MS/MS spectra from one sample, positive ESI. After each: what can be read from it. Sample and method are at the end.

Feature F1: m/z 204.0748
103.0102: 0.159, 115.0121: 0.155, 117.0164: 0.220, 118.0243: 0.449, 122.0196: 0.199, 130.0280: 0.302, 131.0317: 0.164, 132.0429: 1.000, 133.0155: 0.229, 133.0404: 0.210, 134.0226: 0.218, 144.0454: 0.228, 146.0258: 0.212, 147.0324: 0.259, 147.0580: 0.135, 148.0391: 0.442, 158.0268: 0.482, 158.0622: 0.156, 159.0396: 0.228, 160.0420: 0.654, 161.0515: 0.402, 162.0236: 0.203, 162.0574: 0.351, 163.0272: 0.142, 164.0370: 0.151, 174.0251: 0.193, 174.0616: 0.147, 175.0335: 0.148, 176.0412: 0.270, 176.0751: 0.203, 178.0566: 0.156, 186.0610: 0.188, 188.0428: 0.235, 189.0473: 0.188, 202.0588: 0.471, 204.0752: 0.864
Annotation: Probably not a sample metabolite as such: calcium adduct ion, CaC7H18NOS+. RT = 3.2 min

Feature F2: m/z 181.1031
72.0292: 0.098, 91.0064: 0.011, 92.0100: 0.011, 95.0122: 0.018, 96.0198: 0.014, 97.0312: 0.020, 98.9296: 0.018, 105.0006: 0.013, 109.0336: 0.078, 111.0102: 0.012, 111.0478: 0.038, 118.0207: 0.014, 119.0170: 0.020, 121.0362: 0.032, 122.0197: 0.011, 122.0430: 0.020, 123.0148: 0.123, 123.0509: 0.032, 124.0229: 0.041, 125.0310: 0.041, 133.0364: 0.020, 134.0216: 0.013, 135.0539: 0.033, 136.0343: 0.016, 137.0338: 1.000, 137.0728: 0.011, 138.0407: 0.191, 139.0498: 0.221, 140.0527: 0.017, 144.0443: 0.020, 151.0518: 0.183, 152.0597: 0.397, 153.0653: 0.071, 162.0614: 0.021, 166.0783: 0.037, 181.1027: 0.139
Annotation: Best ion formula, uncertain: C14H13+. The call may need more than this one scan. Much of the strong signal is not assigned to this ion. RT = 3.2 min

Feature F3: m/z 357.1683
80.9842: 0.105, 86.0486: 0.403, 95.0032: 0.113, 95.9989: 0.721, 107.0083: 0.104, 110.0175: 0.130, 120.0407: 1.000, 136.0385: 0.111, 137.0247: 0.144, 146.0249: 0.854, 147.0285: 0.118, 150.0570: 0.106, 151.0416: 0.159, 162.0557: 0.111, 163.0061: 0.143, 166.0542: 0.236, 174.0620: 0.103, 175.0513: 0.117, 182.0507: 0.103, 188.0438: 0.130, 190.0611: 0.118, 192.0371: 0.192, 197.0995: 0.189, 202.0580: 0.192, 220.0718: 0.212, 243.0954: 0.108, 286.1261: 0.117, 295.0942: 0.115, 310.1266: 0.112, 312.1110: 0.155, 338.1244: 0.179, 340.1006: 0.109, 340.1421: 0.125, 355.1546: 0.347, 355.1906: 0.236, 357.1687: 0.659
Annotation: Mass differences fit NH3 to 340.1421, C2H7N to 312.1110. No confident formula. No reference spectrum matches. RT = 3.3 min

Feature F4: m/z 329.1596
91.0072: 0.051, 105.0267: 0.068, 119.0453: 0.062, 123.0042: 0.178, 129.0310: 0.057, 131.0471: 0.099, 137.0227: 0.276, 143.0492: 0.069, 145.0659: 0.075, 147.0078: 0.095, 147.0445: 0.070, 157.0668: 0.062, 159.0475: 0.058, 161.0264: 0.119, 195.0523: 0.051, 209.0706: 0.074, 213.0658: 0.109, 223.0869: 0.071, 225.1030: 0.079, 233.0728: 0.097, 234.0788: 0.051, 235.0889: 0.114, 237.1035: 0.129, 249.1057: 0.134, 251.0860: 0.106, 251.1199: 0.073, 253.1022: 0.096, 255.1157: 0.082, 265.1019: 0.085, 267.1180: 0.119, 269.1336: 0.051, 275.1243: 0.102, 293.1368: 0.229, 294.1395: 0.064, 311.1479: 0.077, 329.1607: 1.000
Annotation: Mass differences fit H2O to 311.1479, 2 H2O to 293.1368. No confident formula. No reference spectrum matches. RT = 3.6 min

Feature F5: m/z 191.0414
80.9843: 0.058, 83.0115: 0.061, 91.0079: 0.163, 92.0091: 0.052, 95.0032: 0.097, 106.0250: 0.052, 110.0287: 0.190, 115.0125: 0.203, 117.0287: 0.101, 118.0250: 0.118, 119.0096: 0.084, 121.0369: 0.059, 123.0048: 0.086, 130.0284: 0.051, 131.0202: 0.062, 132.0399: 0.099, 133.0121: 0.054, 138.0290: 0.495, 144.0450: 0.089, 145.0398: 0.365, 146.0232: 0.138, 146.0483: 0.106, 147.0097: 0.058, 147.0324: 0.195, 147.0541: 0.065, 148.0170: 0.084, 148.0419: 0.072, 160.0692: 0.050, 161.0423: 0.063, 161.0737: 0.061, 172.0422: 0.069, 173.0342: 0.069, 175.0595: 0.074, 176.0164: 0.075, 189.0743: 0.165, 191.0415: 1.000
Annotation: Mass differences fit C2H4O2 to 131.0202. Fragments with one fitting formula: 138.0290 C5H4N3O2+. No confident formula. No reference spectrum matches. RT = 3.8 min

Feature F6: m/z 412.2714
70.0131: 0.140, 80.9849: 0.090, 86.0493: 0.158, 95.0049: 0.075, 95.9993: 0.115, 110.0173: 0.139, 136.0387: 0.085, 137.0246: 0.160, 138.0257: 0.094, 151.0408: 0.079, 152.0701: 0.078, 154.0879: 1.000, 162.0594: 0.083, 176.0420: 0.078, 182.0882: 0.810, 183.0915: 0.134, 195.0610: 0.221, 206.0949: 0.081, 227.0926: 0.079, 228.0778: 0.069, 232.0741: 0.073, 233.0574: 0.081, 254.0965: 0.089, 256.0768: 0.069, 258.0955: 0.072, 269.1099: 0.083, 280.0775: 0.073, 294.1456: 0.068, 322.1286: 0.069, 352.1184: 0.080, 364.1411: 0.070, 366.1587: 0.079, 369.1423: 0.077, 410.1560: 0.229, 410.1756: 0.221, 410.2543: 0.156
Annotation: Best ion formula, uncertain: C22H38NO6+. Much of the strong signal is not assigned to this ion. RT = 3.8 min

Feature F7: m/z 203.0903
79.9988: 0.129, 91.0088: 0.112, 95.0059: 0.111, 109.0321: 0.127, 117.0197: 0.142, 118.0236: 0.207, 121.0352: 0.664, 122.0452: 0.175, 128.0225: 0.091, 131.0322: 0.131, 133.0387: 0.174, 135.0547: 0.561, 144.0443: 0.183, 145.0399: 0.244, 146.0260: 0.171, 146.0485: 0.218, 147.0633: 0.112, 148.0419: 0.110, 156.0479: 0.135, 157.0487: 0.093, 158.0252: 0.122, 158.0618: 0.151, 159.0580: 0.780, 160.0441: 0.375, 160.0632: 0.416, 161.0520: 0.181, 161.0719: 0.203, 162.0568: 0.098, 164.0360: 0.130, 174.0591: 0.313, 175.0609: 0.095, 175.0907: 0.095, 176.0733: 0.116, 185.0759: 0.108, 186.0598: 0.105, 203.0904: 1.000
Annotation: Mass differences fit C2H6O to 157.0487. No confident formula. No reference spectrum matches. RT = 3.9 min

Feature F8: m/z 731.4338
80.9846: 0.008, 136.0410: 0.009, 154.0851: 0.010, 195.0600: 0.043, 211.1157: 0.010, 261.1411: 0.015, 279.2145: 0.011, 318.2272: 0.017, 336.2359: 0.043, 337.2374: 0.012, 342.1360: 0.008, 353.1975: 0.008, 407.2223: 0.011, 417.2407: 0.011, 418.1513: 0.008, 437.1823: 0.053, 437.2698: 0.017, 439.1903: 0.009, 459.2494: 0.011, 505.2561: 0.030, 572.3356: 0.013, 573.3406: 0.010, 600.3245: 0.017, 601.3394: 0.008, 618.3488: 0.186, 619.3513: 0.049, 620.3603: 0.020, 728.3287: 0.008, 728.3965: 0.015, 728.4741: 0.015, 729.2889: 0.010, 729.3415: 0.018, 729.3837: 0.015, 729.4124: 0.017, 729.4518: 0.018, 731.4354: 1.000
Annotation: Best ion formula, uncertain: C35H60N6NaO9+. RT = 4.7 min.
Peak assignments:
  261.1411 = C9H22N2NaO5+
  418.1513 = C21H24NO8+
  437.1823 = C22H29O9+
  439.1903 = C16H28N6NaO7+
  620.3603 = C29H51N5NaO8+ loss of C6H9NO
  731.4354 = precursor

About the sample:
Species: Pseudomonas fluorescens
Instrument: impact HD
Time: day 2
Extract: 50% methanol in water
Material: ground coffee culture extract
Study: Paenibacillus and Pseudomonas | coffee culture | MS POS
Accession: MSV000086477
